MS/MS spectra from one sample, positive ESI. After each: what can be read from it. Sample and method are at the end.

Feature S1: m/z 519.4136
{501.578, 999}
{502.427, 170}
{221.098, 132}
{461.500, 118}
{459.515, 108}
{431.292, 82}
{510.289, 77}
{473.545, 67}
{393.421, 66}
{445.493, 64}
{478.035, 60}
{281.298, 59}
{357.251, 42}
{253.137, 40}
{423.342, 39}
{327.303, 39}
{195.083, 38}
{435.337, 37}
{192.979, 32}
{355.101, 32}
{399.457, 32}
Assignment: Ion formula probably C31H55N2O4+. This scan alone may not settle the call. Some main peaks are unassigned, so the spectrum may be mixed. Elutes at 2965 s.

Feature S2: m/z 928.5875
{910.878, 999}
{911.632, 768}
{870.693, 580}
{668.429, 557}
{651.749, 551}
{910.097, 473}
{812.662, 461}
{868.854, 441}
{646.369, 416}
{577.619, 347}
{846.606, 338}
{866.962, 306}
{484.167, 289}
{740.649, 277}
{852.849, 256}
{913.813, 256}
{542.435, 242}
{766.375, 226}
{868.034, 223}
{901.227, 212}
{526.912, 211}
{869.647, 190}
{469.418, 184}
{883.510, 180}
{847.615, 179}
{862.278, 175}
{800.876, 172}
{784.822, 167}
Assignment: Ion formula probably C49H87NO13P+. Some main peaks are unassigned, so the spectrum may be mixed. Elutes at 2966 s.

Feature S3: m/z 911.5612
{651.590, 999}
{341.259, 123}
{367.224, 118} <C17H36O6P+>
{311.185, 45} <C17H27O5+>
{669.597, 36}
{293.194, 33}
Assignment: Ion C49H84O13P+, likely [M+H]+ of C49H83O13P; structure open. Class: Glycerophospholipids. This scan alone may not settle the call. Elutes at 2969 s.

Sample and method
Source: Homo sapiens
MS platform: LTQ Orbitrap Velos
Study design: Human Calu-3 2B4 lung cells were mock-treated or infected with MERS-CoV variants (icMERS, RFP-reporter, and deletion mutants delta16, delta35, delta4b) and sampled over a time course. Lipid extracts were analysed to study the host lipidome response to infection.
Time: 12 hours
Method: lipidomics, positive mode
Treatment: MERS-CoV expressing RFP infection
Material: Calu-3 2B4 cells
Study: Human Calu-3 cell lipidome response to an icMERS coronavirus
